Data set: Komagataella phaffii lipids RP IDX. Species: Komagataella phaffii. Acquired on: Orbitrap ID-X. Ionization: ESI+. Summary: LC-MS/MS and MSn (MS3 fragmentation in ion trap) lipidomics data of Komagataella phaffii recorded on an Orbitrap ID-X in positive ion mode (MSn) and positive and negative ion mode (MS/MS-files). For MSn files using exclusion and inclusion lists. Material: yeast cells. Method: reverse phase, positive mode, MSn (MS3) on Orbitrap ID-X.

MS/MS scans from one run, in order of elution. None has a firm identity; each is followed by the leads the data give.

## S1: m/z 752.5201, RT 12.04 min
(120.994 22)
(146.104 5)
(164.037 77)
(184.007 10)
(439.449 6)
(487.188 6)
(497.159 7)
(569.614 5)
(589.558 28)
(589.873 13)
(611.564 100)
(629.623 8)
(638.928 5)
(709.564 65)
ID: Tentative composition C40H76NNaO8P+. Another ion of the same compound would help confirm this.

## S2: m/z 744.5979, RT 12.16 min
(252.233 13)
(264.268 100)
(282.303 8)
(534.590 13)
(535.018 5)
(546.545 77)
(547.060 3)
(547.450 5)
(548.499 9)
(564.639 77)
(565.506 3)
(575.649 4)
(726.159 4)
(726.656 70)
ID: Tentative composition C42H82NO9+.

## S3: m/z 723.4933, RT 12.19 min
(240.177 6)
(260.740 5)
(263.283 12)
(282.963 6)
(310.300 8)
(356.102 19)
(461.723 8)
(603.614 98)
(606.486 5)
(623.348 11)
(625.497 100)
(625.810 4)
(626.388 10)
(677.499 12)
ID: Tentative composition C39H73NaO8P+. Another ion of the same compound would help confirm this.

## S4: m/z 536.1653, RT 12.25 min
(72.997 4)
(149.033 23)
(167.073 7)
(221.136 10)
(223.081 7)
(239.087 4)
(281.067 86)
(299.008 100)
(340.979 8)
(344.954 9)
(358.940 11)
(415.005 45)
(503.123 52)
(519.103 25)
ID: Reads as siloxane background ion. A better scan would help confirm this. Confidence 0.93.

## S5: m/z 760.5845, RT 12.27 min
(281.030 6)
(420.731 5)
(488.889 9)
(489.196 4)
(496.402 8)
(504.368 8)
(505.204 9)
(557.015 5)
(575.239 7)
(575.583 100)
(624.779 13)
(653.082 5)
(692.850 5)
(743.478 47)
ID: Tentative composition C42H83NO8P+. A better scan would help confirm this.

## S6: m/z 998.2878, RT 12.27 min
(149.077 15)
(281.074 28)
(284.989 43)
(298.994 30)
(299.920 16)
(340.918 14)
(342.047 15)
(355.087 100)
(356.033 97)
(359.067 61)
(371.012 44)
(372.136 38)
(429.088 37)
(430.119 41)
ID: Reads as siloxane background ion. A better scan would help confirm this. Confidence 0.93.

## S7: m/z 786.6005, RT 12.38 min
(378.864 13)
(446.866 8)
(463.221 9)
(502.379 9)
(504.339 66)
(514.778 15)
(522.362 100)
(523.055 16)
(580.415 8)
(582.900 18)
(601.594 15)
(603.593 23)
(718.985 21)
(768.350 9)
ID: Tentative composition C44H85NO8P+. Some main peaks are unassigned, so the spectrum may be mixed.

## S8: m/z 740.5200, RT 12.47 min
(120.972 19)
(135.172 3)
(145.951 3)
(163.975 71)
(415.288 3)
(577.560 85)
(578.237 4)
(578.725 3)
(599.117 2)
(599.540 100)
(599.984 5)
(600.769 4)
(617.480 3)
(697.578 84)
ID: The ion is C39H76NNaO8P+. A better scan would help confirm this.

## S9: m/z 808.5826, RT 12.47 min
(95.109 4)
(146.939 40)
(465.318 3)
(603.535 30) (C39H71O4+)
(604.283 4)
(625.164 2)
(625.583 100)
(626.444 7)
(749.167 2)
(749.597 89)
(750.589 5)
ID: Probably PC 36:2, C44H84NO8P, as [M+Na]+. Another ion of the same compound would help confirm this. Confidence 0.70.

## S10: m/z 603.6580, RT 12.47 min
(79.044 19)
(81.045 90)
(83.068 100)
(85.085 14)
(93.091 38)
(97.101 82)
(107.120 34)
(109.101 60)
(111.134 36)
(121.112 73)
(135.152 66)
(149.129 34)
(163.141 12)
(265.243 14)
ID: Fragments with one fitting formula: 109.101 C8H13+, 97.101 C7H13+, 81.045 C4H5N2+. No formula scored well. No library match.

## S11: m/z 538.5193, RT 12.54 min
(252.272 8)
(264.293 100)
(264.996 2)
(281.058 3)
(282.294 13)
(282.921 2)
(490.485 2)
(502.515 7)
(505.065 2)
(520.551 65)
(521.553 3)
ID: The ion is C34H68NO3+. A better scan would help confirm this. Some main peaks are unassigned, so the spectrum may be mixed.

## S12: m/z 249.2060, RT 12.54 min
(56.961 13)
(59.012 100) (C2H3O2+)
(115.134 2)
(116.955 3)
(173.033 5)
ID: Tentative composition C13H29O4+. Confidence 0.68.

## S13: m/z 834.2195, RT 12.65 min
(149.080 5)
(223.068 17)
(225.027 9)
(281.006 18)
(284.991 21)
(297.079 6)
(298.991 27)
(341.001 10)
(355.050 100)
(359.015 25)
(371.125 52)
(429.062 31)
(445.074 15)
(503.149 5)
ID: Reads as siloxane background ion. A better scan would help confirm this. Confidence 0.93.

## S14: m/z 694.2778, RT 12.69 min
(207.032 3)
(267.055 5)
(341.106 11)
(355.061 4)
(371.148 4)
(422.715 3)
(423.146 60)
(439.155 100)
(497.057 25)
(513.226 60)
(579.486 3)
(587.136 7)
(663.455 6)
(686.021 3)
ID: No formula scored well. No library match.

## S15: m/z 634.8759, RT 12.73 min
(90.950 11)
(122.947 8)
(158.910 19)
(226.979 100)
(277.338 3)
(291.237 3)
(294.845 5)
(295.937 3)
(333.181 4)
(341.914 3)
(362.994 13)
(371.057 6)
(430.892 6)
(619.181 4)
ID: Reads as inorganic or metal-containing ion. Confidence 0.65.

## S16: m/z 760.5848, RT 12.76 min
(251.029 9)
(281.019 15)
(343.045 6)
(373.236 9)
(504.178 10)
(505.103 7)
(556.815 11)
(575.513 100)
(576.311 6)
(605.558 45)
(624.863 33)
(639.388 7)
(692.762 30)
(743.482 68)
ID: The ion is C42H83NO8P+.

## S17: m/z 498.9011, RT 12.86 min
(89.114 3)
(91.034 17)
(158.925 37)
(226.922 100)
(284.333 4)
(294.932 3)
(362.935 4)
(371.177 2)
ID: Reads as inorganic or metal-containing ion. A better scan would help confirm this. Confidence 0.78.

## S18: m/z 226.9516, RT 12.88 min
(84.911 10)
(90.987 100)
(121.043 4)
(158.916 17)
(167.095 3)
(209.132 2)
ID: Reads as inorganic or metal-containing ion. Confidence 0.65.

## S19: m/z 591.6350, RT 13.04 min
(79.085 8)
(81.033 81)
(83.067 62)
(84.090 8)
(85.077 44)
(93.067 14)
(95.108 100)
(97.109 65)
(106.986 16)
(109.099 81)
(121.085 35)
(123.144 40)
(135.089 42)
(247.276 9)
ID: Fragments with one fitting formula: 81.033 C5H5O+. No formula scored well. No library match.

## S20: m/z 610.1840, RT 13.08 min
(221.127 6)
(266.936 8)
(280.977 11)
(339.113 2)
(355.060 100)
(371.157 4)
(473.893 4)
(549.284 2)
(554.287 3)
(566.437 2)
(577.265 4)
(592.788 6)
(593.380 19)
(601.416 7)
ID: Reads as siloxane background ion. A better scan would help confirm this. Confidence 0.93.

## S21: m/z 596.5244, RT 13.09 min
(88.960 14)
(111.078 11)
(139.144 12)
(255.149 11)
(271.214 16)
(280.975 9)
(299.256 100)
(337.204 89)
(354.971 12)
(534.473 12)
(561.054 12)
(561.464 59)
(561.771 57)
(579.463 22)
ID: Tentative composition C36H70NO5+. Some main peaks are unassigned, so the spectrum may be mixed.

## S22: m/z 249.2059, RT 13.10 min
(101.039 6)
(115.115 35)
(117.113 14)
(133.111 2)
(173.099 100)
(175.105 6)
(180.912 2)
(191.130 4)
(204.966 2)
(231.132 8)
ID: The ion is C13H29O4+. A better scan would help confirm this. Some main peaks are unassigned, so the spectrum may be mixed.

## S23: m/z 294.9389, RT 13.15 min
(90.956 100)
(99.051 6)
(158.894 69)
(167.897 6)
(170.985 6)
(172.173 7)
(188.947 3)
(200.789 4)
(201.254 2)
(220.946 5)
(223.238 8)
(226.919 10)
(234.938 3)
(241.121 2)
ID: Reads as inorganic or metal-containing ion. Confidence 0.65.

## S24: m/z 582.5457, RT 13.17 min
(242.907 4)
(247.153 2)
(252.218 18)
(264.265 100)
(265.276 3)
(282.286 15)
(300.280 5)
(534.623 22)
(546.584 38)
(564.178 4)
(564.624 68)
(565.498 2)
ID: Tentative composition C36H72NO4+. Some main peaks are unassigned, so the spectrum may be mixed.

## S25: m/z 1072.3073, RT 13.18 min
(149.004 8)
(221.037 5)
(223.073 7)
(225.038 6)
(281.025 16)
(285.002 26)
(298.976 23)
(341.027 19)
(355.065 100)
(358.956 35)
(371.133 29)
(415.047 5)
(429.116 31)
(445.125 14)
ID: Reads as siloxane background ion. A better scan would help confirm this. Confidence 0.93.

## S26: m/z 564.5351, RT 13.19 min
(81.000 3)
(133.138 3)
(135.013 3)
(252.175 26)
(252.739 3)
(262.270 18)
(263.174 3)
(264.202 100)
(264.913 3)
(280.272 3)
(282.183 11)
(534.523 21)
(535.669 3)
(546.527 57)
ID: The ion is C36H70NO3+. A better scan would help confirm this.

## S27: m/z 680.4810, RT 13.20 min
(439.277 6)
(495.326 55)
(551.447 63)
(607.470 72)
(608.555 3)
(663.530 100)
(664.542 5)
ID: Tentative composition C42H67NO4P+. Another ion of the same compound would help confirm this.

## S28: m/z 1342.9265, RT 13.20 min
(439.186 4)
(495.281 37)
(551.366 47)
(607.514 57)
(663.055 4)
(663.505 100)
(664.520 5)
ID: The ion is C84H130NO8P2+. Another ion of the same compound would help confirm this. Some main peaks are unassigned, so the spectrum may be mixed.

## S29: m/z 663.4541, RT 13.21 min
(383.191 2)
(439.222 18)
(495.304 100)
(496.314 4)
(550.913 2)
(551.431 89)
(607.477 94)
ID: The ion is C42H64O4P+. A better scan would help confirm this.
